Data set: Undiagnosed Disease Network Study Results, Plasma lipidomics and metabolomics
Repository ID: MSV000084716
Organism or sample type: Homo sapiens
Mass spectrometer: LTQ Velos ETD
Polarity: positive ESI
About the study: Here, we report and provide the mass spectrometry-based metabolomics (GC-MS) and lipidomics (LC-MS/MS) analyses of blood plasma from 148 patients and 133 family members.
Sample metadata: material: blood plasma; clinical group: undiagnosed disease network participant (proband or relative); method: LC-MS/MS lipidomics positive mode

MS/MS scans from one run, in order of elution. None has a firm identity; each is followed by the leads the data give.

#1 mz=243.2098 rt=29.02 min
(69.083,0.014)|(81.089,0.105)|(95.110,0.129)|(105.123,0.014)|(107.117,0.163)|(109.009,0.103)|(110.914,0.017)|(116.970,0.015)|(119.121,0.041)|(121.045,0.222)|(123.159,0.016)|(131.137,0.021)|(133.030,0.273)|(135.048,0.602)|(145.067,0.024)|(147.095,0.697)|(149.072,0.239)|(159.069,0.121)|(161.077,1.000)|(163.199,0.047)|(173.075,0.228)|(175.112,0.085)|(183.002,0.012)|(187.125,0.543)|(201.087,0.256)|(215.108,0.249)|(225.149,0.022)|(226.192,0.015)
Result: The ion is C18H27+. This scan alone may not settle the call. Some main peaks are unassigned, so the spectrum may be mixed.

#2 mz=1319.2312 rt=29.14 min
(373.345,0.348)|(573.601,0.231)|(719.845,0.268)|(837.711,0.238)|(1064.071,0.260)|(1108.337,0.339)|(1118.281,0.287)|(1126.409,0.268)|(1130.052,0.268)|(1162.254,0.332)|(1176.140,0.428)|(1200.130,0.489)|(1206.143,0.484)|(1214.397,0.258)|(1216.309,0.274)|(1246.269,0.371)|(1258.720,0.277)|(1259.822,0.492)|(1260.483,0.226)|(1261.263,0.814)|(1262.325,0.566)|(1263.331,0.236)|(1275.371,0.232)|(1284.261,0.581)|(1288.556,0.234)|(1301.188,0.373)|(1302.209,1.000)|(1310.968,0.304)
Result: Ion formula probably C90H160NO4+. Another ion of the same compound would help confirm this.

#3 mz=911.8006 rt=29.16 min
(95.085,0.013) "C7H11+"|(97.101,0.008) "C7H13+"|(109.101,0.010) "C8H13+"|(111.116,0.005)|(123.117,0.005)|(265.252,0.010) "C18H33O+"|(267.268,0.011) "C18H35O+"|(577.519,0.011) "C37H69O4+"|(579.536,0.005)|(599.500,0.013) "C37H68NaO4+"|(605.550,0.171) "C39H73O4+"|(606.553,0.048)|(607.566,0.086) "C39H75O4+"|(608.568,0.026)|(627.532,0.179) "C39H72NaO4+"|(628.535,0.054)|(629.548,0.078)|(630.553,0.022)|(633.581,0.016) "C41H77O4+"|(655.564,0.016) "C41H76NaO4+"|(911.803,1.000) "C57H108NaO6+ (precursor)"
Result: Ion C57H108NaO6+, likely [M+Na]+ of C57H108O6; structure open. Class: Glycerolipids. Confidence 0.87.

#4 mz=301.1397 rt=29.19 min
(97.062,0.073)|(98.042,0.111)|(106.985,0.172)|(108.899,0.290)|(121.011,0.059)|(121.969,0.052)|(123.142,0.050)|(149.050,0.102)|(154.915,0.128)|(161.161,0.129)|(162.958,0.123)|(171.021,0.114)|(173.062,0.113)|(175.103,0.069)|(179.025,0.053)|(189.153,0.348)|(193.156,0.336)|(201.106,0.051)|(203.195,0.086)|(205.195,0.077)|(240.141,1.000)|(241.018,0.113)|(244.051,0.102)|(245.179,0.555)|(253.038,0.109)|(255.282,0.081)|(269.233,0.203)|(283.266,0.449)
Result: Ion formula probably C16H22NaO4+. This scan alone may not settle the call.

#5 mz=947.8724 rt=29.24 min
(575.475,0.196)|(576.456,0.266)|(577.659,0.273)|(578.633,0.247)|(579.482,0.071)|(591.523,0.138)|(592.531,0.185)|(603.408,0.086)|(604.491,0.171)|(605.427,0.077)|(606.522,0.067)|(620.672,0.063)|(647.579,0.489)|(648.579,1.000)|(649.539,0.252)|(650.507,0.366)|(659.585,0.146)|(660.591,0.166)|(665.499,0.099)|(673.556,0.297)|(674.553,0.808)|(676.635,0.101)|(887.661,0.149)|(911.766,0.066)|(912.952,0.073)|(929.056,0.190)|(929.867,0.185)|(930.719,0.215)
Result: Ion formula probably C59H115N2O6+. This scan alone may not settle the call.

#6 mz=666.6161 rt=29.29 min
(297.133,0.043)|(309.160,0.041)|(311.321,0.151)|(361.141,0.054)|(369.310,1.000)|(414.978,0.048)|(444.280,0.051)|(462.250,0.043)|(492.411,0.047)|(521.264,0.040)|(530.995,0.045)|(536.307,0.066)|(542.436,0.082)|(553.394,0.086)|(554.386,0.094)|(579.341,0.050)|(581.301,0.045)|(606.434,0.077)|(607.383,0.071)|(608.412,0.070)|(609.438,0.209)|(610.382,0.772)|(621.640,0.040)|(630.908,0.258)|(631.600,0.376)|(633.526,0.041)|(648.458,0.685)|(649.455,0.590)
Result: Ion formula probably C45H80NO2+. This scan alone may not settle the call. Some main peaks are unassigned, so the spectrum may be mixed.

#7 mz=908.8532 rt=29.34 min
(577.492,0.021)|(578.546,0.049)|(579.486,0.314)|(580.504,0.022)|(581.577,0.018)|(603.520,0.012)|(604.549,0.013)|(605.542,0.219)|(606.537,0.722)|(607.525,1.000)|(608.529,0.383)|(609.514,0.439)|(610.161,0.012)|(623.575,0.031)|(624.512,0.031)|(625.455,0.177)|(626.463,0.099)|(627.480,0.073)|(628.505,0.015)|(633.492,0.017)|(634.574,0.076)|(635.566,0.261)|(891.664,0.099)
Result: Ion formula probably C57H112NO6+. What was isolated is the M+2 isotope of that ion.

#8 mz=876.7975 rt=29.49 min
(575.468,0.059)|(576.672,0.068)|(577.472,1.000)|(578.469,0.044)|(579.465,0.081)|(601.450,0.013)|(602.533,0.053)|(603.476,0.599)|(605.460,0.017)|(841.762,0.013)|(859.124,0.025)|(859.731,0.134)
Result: Ion formula probably C55H106NO6+. This scan alone may not settle the call.

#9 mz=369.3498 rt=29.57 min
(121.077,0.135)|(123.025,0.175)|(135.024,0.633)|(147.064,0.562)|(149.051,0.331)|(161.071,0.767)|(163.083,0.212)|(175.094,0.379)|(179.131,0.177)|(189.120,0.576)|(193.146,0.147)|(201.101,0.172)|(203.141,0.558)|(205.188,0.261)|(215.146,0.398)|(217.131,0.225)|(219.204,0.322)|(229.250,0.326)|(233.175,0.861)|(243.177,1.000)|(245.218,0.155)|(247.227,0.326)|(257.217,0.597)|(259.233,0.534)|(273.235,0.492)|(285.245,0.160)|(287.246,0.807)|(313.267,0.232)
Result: The ion is C27H45+. This scan alone may not settle the call. Some main peaks are unassigned, so the spectrum may be mixed.

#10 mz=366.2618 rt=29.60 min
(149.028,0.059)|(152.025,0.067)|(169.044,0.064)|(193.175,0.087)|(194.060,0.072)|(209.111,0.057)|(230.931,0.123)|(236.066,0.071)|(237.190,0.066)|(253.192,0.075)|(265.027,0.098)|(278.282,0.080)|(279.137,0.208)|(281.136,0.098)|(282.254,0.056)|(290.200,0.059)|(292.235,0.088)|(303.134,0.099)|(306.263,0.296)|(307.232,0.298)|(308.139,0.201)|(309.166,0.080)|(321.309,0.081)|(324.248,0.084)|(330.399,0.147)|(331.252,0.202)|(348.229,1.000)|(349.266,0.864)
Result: Ion formula probably C21H36NO4+. This scan alone may not settle the call.

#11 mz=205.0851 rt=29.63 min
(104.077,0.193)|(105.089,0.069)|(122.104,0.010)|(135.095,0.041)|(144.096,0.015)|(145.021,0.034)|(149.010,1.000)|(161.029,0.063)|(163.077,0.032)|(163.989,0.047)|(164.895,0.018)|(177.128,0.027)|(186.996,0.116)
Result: The ion is C12H13O3+. This scan alone may not settle the call. Some main peaks are unassigned, so the spectrum may be mixed.

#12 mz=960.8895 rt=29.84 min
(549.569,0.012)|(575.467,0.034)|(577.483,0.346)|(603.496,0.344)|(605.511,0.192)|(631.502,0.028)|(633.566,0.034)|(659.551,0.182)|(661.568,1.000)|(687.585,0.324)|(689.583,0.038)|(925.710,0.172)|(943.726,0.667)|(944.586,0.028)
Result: The ion is C61H118NO6+. This scan alone may not settle the call. Some main peaks are unassigned, so the spectrum may be mixed.

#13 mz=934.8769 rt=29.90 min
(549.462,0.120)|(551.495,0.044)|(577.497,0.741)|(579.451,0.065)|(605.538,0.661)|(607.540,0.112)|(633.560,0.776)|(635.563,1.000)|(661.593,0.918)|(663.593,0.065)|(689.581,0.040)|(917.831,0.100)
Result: Ion formula probably C59H116NO6+. Some main peaks are unassigned, so the spectrum may be mixed.

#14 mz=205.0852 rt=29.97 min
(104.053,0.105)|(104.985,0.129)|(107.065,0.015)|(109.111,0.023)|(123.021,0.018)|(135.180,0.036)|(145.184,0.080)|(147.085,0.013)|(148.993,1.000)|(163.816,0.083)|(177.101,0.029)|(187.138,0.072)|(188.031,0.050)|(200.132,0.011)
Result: Ion formula probably C12H13O3+. This scan alone may not settle the call. Some main peaks are unassigned, so the spectrum may be mixed.

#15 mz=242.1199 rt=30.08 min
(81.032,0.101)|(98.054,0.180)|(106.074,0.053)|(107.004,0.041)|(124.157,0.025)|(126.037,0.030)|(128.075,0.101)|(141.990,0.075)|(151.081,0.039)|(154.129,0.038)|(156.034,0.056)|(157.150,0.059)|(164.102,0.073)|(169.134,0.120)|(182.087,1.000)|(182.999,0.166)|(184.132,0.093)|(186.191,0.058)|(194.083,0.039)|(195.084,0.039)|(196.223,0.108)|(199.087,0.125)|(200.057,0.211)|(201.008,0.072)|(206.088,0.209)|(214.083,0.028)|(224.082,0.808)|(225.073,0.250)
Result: Ion formula probably C12H20NO2S+. This scan alone may not settle the call. Some main peaks are unassigned, so the spectrum may be mixed.

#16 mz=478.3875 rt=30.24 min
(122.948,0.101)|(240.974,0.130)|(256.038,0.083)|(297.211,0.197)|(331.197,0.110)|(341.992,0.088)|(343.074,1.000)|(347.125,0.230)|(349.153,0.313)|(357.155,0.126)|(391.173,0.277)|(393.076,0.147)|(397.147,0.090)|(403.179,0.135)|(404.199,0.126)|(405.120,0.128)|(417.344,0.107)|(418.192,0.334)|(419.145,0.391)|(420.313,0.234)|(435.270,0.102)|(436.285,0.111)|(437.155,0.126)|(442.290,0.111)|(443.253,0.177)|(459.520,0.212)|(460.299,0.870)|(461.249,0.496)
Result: Ion formula probably C29H52NO4+. Some main peaks are unassigned, so the spectrum may be mixed.

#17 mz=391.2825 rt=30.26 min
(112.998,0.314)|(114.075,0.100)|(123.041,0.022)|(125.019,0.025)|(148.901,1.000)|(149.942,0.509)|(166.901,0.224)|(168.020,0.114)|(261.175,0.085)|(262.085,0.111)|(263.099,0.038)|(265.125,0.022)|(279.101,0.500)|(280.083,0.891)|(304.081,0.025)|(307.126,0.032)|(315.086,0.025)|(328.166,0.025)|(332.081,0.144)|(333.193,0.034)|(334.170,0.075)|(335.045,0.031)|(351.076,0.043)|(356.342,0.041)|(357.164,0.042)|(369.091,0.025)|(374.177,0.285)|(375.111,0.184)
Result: The ion is C24H39O4+. This scan alone may not settle the call. Some main peaks are unassigned, so the spectrum may be mixed.

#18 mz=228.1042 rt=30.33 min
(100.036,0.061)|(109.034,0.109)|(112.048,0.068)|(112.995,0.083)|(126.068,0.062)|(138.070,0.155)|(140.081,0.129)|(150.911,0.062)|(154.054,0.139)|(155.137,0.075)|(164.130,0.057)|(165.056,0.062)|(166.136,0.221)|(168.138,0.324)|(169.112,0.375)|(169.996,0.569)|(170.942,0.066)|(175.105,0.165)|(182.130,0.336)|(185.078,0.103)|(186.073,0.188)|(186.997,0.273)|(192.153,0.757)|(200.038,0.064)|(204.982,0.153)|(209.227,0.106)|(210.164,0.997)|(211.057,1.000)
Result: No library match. No formula scored well. Small ions: 168.138 C10H18NO+.

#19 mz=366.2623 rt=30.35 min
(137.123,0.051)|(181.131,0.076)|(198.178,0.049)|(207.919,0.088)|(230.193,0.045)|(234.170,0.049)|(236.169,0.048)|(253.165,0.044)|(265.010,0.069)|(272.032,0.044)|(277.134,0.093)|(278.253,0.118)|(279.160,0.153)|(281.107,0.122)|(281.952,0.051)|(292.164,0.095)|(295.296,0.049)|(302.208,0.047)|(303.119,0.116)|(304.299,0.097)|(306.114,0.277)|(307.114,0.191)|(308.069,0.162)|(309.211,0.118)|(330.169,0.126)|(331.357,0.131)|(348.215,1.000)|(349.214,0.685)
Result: Ion formula probably C21H36NO4+. Some main peaks are unassigned, so the spectrum may be mixed.
